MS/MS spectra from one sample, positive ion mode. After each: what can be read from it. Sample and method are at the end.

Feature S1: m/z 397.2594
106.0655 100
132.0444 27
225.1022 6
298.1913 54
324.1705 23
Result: Tentatively CCCCNC(=O)Nc1ccc(Cc2ccc(NC(=O)NCCCC)cc2)cc1 (C23H32N4O2, [M+H]+). Class: Benzene and substituted derivatives. Retention 9.5 min.
Peak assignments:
106.0655 C7H8N+
132.0444 C8H6NO+
225.1022 C14H13N2O+
298.1913 C18H24N3O+ loss of C5H9NO
324.1705 C19H22N3O2+ loss of C4H11N
Candidates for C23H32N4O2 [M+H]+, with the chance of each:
CCCCNC(=O)Nc1ccc(Cc2ccc(NC(=O)NCCCC)cc2)cc1, p=52%
CC(C)CNC(=O)Nc1ccc(Cc2ccc(NC(=O)NCC(C)C)cc2)cc1, p=13%
not listed, p=35%

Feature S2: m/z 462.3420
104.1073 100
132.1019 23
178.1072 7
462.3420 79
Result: Tentatively LDGCC 14:0, CCCCCCCCCCCCCC(=O)OCC(O)COC(OCC[N+](C)(C)C)C(=O)[O-] or a related isomer (C24H47NO7, [M+H]+). Retention 9.7 min.
Peak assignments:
104.1073 C5H14NO+
132.1019 C6H14NO2+
178.1072 C7H16NO4+
462.3420 precursor
Candidates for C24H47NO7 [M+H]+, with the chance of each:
LDGCC 14:0, CCCCCCCCCCCCCC(=O)OCC(O)COC(OCC[N+](C)(C)C)C(=O)[O-], p=63%
not listed, p=37%

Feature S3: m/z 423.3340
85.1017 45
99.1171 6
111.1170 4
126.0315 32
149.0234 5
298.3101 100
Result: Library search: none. Formula: undetermined. Fragments with one fitting formula: 99.1171 C7H15+, 85.1017 C6H13+. Retention 9.8 min.

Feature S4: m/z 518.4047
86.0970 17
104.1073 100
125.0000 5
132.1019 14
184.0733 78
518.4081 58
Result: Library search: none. Formula: undetermined. Fragments with one fitting formula: 132.1019 C6H14NO2+, 104.1073 C5H14NO+, 86.0970 C5H12N+. Retention 9.8 min.

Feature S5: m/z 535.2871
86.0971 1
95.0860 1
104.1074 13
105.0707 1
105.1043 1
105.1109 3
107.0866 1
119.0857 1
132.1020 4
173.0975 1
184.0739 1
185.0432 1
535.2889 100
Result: The ion is C27H44NaO9+. This ion alone may not settle the call. Retention 9.9 min.

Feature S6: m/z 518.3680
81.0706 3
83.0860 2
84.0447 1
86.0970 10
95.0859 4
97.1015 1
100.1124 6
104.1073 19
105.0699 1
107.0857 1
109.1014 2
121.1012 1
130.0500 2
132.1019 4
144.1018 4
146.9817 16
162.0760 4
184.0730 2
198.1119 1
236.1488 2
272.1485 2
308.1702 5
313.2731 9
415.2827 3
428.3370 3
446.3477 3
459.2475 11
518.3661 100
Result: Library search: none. Formula: undetermined. Fragments with one fitting formula: 144.1018 C7H14NO2+, 132.1019 C6H14NO2+, 130.0500 C5H8NO3+, 121.1012 C9H13+, 109.1014 C8H13+, 107.0857 C8H11+, 105.0699 C8H9+, 104.1073 C5H14NO+, 100.1124 C6H14N+, 97.1015 C7H13+, 95.0859 C7H11+, 86.0970 C5H12N+, 84.0447 C4H6NO+, 83.0860 C6H11+, 81.0706 C6H9+. Retention 10.1 min.

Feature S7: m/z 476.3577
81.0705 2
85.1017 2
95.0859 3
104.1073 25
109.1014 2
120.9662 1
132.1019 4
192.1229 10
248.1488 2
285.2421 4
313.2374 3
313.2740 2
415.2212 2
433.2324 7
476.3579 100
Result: Best ion formula, uncertain: C25H50NO7+. Retention 10.1 min.
Peak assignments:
81.0705 C6H9+
85.1017 C6H13+
95.0859 C7H11+
104.1073 C5H14NO+
109.1014 C8H13+
132.1019 C6H14NO2+
192.1229 C8H18NO4+
248.1488 C11H22NO5+
285.2421 C17H33O3+
313.2374 C18H33O4+
313.2740 C19H37O3+
476.3579 precursor
Candidates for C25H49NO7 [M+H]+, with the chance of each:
CCCCCCCCCCCCCC(=O)OCC(O)COCC(OCC[N+](C)(C)C)C(=O)[O-] (in silico), p=15%
not listed, p=85%

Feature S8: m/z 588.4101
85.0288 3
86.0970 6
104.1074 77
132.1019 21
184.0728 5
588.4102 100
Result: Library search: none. Tentative formulas, best first: C31H58NO9+ (score 0.77, explains 100%). Fragments with one fitting formula: 132.1019 C6H14NO2+, 104.1074 C5H14NO+, 86.0970 C5H12N+. Retention 10.9 min.

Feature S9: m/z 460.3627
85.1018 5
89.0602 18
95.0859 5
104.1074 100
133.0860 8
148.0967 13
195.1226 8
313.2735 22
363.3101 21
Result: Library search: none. Tentative formulas, best first: C25H50NO6+ (score 0.86, explains 95%). If C25H50NO6+: fragments: 363.3101 C20H43O5+, 313.2735 C19H37O3+, 195.1226 C8H19O5+, 95.0859 C7H11+, 85.1018 C6H13+. Retention 10.9 min.

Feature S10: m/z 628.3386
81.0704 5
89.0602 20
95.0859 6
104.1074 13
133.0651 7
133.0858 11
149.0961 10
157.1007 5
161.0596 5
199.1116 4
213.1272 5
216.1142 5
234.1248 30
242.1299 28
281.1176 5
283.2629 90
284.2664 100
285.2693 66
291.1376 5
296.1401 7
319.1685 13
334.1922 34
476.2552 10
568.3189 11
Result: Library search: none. Formula: undetermined. Precursor loses C2H4O2 to 568.3189. Fragments with one fitting formula: 149.0961 C10H13O+, 133.0858 C6H13O3+, 104.1074 C5H14NO+, 95.0859 C7H11+, 89.0602 C4H9O2+. Retention 11.3 min.

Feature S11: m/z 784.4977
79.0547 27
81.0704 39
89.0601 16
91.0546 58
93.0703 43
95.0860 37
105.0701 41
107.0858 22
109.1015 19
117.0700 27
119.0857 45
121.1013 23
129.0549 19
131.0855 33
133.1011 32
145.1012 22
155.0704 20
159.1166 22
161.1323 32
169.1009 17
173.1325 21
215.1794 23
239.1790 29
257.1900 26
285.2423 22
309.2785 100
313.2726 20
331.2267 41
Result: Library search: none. Formula: undetermined. Fragments with one fitting formula: 173.1325 C13H17+, 161.1323 C12H17+, 159.1166 C12H15+, 155.0704 C8H11O3+, 145.1012 C11H13+, 133.1011 C10H13+, 131.0855 C10H11+, 129.0549 C6H9O3+, 121.1013 C9H13+, 119.0857 C9H11+, 117.0700 C9H9+, 109.1015 C8H13+, 107.0858 C8H11+, 105.0701 C8H9+, 95.0860 C7H11+, 93.0703 C7H9+, 91.0546 C7H7+, 89.0601 C4H9O2+, 81.0704 C6H9+, 79.0547 C6H7+. Retention 11.3 min.

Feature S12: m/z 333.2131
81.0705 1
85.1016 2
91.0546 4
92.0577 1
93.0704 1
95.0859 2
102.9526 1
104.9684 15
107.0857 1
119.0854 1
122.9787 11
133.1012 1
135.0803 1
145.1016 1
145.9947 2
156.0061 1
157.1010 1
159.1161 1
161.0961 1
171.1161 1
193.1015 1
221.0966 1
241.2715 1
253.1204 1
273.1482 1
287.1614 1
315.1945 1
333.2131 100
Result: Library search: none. Formula: undetermined. Fragments with one fitting formula: 135.0803 C9H11O+, 133.1012 C10H13+, 107.0857 C8H11+, 95.0859 C7H11+, 93.0704 C7H9+, 91.0546 C7H7+, 85.1016 C6H13+, 81.0705 C6H9+. Retention 11.7 min.

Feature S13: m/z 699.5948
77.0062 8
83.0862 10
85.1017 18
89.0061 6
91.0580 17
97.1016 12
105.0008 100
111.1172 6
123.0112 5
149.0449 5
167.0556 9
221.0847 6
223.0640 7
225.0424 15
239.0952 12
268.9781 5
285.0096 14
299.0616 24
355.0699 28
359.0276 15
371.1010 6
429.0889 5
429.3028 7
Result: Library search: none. Formula: undetermined. Fragments with one fitting formula: 149.0449 C5H9O5+, 111.1172 C8H15+, 97.1016 C7H13+, 85.1017 C6H13+, 83.0862 C6H11+. Retention 12.3 min.

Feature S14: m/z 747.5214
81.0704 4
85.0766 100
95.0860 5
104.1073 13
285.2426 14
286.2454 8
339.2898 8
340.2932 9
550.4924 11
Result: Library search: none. Formula: undetermined. Fragments with one fitting formula: 104.1073 C5H14NO+, 95.0860 C7H11+, 85.0766 C4H9N2+. Retention 12.3 min.

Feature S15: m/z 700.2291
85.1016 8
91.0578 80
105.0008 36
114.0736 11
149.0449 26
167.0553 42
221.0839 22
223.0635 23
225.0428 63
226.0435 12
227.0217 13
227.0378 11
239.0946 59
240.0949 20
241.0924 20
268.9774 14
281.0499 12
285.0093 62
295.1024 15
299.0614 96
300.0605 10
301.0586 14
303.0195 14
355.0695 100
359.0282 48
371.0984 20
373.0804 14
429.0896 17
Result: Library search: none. Formula: undetermined. Fragments with one fitting formula: 149.0449 C5H9O5+, 85.1016 C6H13+. Retention 12.7 min.

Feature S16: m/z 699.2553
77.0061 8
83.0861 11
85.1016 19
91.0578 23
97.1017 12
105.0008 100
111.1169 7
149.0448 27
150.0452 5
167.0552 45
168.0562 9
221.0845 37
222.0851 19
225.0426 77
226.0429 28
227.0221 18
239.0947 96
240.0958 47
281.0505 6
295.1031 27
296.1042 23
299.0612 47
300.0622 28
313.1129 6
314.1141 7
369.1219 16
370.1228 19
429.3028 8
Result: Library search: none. Formula: undetermined. Fragments with one fitting formula: 149.0448 C5H9O5+, 111.1169 C8H15+, 97.1017 C7H13+, 85.1016 C6H13+, 83.0861 C6H11+. Retention 12.9 min.

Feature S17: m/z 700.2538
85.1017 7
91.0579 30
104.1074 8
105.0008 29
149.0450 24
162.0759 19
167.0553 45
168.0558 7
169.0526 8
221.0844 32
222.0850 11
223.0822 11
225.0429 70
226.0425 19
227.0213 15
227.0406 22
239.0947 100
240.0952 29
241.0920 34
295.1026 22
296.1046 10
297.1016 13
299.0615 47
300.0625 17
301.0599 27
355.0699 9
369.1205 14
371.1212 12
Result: Reads as siloxane background ion. This scan alone may not settle the call. Retention 13.0 min.

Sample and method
Source given for the study: environmental samples
MS platform: Q Exactive
Preparation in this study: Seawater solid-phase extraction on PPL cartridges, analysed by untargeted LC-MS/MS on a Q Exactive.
Material: coastal sea water DOM
Extract: PPL solid-phase extraction
Study: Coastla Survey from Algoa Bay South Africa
